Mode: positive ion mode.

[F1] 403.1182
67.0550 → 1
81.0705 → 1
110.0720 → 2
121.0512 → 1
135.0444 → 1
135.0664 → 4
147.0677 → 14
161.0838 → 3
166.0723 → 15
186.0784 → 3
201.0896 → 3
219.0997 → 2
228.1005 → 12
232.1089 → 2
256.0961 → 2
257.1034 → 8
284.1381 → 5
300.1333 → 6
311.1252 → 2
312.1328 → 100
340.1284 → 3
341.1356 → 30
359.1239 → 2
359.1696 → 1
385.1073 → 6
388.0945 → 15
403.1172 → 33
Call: By mass alone: 166.0723 C6H8N5O+. Ranked ion formulas (unconfirmed): C17H19N6O4S+ (score 0.30, explains 95%). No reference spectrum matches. It comes off at 3.8 min.

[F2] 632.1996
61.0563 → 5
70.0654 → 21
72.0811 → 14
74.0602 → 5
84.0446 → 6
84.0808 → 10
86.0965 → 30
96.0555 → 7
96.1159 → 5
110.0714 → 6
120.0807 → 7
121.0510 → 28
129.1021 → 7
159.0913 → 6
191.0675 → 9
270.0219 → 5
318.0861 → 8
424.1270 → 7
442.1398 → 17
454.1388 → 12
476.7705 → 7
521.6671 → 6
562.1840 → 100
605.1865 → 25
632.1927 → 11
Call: By mass alone: 159.0913 C10H11N2+, 129.1021 C6H13N2O+, 121.0510 C5H5N4+, 120.0807 C8H10N+, 110.0714 C5H8N3+, 96.0555 C4H6N3+, 86.0965 C5H12N+, 84.0808 C5H10N+, 84.0446 C4H6NO+, 72.0811 C4H10N+, 70.0654 C4H8N+. Commonly read as 86.0965 (leucine or isoleucine immonium), 70.0654 (proline immonium), though other structures fit. No formula scored well. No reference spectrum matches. It comes off at 3.5 min.

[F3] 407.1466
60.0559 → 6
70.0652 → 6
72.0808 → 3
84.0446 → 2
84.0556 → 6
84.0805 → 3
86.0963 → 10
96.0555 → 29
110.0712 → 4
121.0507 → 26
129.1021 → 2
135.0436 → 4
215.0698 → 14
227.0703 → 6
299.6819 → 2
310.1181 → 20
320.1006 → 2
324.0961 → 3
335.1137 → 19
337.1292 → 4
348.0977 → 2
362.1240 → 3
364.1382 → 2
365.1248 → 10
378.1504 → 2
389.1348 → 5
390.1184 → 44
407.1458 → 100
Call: Mass differences fit H2O to 389.1348. By mass alone: 129.1021 C6H13N2O+, 121.0507 C5H5N4+, 110.0712 C5H8N3+, 96.0555 C4H6N3+, 86.0963 C5H12N+, 84.0805 C5H10N+, 84.0556 C3H6N3+, 72.0808 C4H10N+, 70.0652 C4H8N+. Commonly read as 86.0963 (leucine or isoleucine immonium), though other structures fit. Ranked ion formulas (unconfirmed): C20H19N6O4+ (score 0.20, explains 100%). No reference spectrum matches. It comes off at 3.3 min.

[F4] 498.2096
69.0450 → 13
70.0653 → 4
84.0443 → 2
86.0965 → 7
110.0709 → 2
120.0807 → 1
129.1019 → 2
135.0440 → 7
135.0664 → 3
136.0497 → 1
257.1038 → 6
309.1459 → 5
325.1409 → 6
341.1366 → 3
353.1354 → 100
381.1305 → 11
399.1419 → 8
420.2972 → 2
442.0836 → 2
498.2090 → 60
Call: By mass alone: 86.0965 C5H12N+, 69.0450 C3H5N2+. No formula scored well. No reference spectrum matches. It comes off at 3.6 min.

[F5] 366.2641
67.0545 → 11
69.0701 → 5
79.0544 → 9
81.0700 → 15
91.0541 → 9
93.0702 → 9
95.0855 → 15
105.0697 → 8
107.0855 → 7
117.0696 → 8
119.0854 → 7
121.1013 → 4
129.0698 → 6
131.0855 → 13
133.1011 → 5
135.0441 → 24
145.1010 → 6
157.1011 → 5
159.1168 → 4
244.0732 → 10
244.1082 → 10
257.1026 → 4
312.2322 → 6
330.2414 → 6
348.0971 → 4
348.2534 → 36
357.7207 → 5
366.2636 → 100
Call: C21H36NO4+; most likely C21H35NO4 as [M+H]+. No structure assigned. (p = 0.77). It comes off at 3.8 min.
Peak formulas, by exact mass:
- 67.0545 C5H7+
- 69.0701 C5H9+
- 79.0544 C6H7+
- 81.0700 C6H9+
- 91.0541 C7H7+
- 93.0702 C7H9+
- 95.0855 C7H11+
- 105.0697 C8H9+
- 107.0855 C8H11+
- 117.0696 C9H9+
- 119.0854 C9H11+
- 121.1013 C9H13+
- 129.0698 C10H9+
- 131.0855 C10H11+
- 133.1011 C10H13+
- 135.0441 C8H7O2+
- 145.1010 C11H13+
- 157.1011 C12H13+
- 159.1168 C12H15+
- 312.2322 C21H30NO+ (loss of 3 H2O)
- 330.2414 C21H32NO2+ (loss of 2 H2O)
- 348.2534 C21H34NO3+ (loss of H2O)
- 366.2636 C21H36NO4+ precursor

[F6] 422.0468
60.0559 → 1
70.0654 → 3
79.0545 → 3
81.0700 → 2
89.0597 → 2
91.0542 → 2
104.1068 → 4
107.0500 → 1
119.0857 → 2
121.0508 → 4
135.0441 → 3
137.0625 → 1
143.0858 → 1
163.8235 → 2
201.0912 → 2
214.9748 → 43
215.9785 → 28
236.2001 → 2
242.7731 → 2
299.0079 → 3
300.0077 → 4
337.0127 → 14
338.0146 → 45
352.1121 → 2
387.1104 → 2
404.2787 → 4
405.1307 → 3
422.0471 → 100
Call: By mass alone: 121.0508 C5H5N4+, 104.1068 C5H14NO+, 91.0542 C7H7+, 79.0545 C6H7+, 70.0654 C4H8N+. Ranked ion formulas (unconfirmed): C17H16N3O6S2+ (score 0.43, explains 72%). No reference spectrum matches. It comes off at 3.8 min.

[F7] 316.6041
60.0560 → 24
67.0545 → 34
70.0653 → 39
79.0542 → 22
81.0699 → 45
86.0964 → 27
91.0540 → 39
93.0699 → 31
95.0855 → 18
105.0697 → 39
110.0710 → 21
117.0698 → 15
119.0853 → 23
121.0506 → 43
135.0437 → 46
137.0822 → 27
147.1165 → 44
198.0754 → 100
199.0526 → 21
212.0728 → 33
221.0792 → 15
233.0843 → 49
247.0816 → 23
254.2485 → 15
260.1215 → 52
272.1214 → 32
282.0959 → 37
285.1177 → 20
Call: By mass alone: 110.0710 C5H8N3+, 105.0697 C8H9+, 95.0855 C7H11+, 93.0699 C7H9+, 91.0540 C7H7+, 86.0964 C5H12N+, 81.0699 C6H9+, 79.0542 C6H7+, 70.0653 C4H8N+, 67.0545 C5H7+. Commonly read as 110.0710 (histidine immonium), 91.0540 (benzyl or tropylium), 86.0964 (leucine or isoleucine immonium), though other structures fit. No formula scored well. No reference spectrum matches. It comes off at 3.4 min.

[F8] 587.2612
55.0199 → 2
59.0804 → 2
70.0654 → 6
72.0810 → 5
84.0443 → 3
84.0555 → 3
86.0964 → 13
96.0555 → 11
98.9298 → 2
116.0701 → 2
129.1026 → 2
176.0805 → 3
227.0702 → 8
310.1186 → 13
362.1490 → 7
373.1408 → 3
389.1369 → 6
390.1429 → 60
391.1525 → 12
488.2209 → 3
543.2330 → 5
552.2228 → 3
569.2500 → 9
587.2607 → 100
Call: Tentative composition C31H35N6O6+. (p = 0.57). It comes off at 3.6 min.
Peak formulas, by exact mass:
- 70.0654 C4H8N+
- 72.0810 C4H10N+
- 84.0443 C4H6NO+
- 84.0555 C3H6N3+
- 86.0964 C5H12N+
- 96.0555 C4H6N3+
- 116.0701 C5H10NO2+
- 227.0702 C14H11O3+
- 310.1186 C17H16N3O3+
- 362.1490 C21H20N3O3+
- 373.1408 C20H17N6O2+
- 390.1429 C20H18N6O3+•
- 543.2330 C29H31N6O5+ (loss of C2H4O)
- 552.2228 C31H30N5O5+ (loss of H2O + NH3)
- 569.2500 C31H33N6O5+ (loss of H2O)
- 587.2607 C31H35N6O6+ precursor

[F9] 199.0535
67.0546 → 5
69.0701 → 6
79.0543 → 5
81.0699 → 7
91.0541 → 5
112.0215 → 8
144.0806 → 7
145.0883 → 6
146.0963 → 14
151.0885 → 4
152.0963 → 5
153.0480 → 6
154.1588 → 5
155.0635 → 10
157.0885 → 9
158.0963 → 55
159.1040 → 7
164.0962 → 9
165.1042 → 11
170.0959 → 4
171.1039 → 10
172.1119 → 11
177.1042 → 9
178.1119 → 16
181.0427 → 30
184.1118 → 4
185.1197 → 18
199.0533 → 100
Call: Tentative composition C8H11N2O2S+. This ion alone may not settle the call. It comes off at 3.4 min.

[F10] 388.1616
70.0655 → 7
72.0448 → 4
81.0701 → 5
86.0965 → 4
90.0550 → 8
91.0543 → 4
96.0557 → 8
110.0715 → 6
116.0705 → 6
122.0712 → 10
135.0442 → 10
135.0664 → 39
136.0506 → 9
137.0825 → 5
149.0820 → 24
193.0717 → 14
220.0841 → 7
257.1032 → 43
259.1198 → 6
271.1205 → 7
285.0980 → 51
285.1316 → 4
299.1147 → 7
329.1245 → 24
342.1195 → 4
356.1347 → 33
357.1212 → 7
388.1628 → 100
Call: Mass differences fit CH4O to 356.1347, C5H7NO3 to 259.1198. By mass alone: 149.0820 C7H9N4+, 135.0664 C6H7N4+, 122.0712 C6H8N3+, 116.0705 C5H10NO2+, 110.0715 C5H8N3+, 96.0557 C4H6N3+, 91.0543 C7H7+, 90.0550 C3H8NO2+, 86.0965 C5H12N+, 81.0701 C6H9+, 70.0655 C4H8N+. Ranked ion formulas (unconfirmed): C18H22N5O5+ (score 0.11, explains 97%). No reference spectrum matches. It comes off at 3.6 min.

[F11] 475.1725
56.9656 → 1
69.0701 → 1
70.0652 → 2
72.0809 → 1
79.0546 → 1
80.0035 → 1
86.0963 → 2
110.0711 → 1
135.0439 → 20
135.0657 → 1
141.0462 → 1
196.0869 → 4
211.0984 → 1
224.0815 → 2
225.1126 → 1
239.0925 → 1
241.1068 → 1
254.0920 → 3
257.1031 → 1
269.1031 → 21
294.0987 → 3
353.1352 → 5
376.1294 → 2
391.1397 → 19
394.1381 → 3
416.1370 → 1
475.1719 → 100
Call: By mass alone: 86.0963 C5H12N+, 70.0652 C4H8N+. No formula scored well. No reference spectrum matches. It comes off at 3.7 min.

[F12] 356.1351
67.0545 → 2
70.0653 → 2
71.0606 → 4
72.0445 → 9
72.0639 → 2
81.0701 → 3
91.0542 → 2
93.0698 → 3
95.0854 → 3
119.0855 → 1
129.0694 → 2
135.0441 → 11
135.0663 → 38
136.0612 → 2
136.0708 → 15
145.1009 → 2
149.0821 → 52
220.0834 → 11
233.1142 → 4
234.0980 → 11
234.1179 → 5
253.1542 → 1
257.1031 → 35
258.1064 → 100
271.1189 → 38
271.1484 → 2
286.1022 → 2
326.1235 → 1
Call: By mass alone: 149.0821 C7H9N4+, 135.0663 C6H7N4+, 72.0445 C3H6NO+. No formula scored well. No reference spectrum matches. It comes off at 3.6 min.

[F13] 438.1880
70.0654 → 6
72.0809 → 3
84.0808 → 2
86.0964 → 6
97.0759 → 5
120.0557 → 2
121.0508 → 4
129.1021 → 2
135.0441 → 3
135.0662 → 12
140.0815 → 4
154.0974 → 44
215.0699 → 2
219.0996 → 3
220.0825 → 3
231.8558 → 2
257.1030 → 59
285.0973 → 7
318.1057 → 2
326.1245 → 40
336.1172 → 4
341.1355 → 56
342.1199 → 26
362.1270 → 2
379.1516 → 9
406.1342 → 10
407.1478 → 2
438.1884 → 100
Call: C21H24N7O4+; most likely C21H23N7O4 as [M+H]+. No structure assigned. (p = 0.75). It comes off at 3.3 min.
Peak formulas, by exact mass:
- 70.0654 C4H8N+
- 72.0809 C4H10N+
- 86.0964 C5H12N+
- 97.0759 C5H9N2+
- 121.0508 C5H5N4+
- 135.0441 C8H7O2+
- 135.0662 C6H7N4+
- 140.0815 C6H10N3O+
- 154.0974 C7H12N3O+
- 220.0825 C9H10N5O2+
- 257.1030 C13H13N4O2+ (loss of C8H11N3O2)
- 285.0973 C14H13N4O3+ (loss of C7H11N3O)
- 326.1245 C16H16N5O3+ (loss of C5H8N2O)
- 341.1355 C16H17N6O3+ (loss of C5H7NO)
- 342.1199 C16H16N5O4+ (loss of C5H8N2)
- 379.1516 C19H19N6O3+ (loss of C2H5NO)
- 438.1884 C21H24N7O4+ precursor

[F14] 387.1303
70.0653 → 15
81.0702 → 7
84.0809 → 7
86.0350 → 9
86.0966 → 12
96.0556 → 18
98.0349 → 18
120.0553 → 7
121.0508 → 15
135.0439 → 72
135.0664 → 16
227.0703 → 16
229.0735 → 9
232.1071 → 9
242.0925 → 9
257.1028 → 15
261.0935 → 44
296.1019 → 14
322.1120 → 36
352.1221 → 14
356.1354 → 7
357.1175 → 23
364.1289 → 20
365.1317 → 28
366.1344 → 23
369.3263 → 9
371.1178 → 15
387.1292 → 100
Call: By mass alone: 135.0664 C6H7N4+, 121.0508 C5H5N4+, 120.0553 C6H6N3+, 98.0349 C3H4N3O+, 96.0556 C4H6N3+, 86.0966 C5H12N+, 84.0809 C5H10N+, 81.0702 C6H9+, 70.0653 C4H8N+. Commonly read as 86.0966 (leucine or isoleucine immonium), 70.0653 (proline immonium), though other structures fit. No formula scored well. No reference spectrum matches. It comes off at 3.4 min.

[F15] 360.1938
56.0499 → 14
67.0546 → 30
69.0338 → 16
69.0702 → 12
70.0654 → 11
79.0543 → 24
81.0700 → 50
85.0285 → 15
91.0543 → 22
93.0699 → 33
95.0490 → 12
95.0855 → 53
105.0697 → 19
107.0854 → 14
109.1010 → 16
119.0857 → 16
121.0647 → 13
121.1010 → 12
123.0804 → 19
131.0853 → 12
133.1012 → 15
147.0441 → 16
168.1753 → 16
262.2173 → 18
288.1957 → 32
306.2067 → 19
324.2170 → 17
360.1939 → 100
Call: Mass differences fit HCl to 324.2170, H3PO4 to 262.2173. By mass alone: 133.1012 C10H13+, 131.0853 C10H11+, 123.0804 C8H11O+, 121.1010 C9H13+, 121.0647 C8H9O+, 119.0857 C9H11+, 109.1010 C8H13+, 107.0854 C8H11+, 105.0697 C8H9+, 95.0855 C7H11+, 95.0490 C6H7O+, 93.0699 C7H9+, 91.0543 C7H7+, 85.0285 C4H5O2+, 81.0700 C6H9+, 79.0543 C6H7+, 70.0654 C4H8N+, 69.0702 C5H9+, 69.0338 C4H5O+, 67.0546 C5H7+. Commonly read as 91.0543 (benzyl or tropylium), 70.0654 (proline immonium), though other structures fit. Ranked ion formulas (unconfirmed): C17H31NO5P+ (score 0.47, explains 76%). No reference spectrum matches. It comes off at 3.7 min.

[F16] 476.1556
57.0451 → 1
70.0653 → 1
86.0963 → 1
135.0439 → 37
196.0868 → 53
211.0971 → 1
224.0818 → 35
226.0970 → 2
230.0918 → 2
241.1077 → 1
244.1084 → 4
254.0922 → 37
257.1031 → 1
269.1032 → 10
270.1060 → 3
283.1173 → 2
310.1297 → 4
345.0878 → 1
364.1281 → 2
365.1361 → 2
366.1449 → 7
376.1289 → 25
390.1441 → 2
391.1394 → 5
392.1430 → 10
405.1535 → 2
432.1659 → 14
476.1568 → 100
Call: Mass differences fit CO2 to 432.1659. No formula scored well. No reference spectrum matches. It comes off at 3.7 min.

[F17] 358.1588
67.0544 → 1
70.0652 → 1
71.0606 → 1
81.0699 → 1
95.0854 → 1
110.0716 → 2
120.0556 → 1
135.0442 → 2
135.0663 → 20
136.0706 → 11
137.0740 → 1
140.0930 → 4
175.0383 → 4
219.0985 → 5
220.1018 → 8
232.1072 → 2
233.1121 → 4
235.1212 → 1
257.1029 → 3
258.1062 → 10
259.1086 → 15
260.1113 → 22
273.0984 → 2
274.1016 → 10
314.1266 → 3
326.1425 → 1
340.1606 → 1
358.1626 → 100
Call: By mass alone: 140.0930 C5H10N5+, 135.0663 C6H7N4+, 120.0556 C6H6N3+, 110.0716 C5H8N3+, 95.0854 C7H11+, 81.0699 C6H9+, 71.0606 C3H7N2+, 67.0544 C5H7+. No formula scored well. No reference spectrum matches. It comes off at 3.3 min.

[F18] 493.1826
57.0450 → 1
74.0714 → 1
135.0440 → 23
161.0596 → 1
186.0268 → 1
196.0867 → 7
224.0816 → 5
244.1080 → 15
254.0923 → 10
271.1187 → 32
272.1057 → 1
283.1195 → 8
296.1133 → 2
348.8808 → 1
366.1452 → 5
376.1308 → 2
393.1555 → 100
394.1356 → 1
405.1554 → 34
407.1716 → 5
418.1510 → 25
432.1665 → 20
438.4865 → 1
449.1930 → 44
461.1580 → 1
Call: Mass differences fit CO2 to 449.1930, C2H5NO2 to 418.1510. No formula scored well. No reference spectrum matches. It comes off at 3.7 min.

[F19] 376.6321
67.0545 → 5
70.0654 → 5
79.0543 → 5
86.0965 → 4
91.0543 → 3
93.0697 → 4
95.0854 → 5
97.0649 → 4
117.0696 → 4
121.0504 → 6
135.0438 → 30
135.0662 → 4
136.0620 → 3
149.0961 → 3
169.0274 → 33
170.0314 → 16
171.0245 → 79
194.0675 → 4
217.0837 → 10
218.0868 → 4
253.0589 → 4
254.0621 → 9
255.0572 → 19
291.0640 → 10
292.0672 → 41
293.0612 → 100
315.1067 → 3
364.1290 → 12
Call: By mass alone: 121.0504 C5H5N4+, 95.0854 C7H11+, 70.0654 C4H8N+. No formula scored well. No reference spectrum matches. It comes off at 3.6 min.

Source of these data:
Source given for the study: environmental samples
Instrument: Q Exactive
Study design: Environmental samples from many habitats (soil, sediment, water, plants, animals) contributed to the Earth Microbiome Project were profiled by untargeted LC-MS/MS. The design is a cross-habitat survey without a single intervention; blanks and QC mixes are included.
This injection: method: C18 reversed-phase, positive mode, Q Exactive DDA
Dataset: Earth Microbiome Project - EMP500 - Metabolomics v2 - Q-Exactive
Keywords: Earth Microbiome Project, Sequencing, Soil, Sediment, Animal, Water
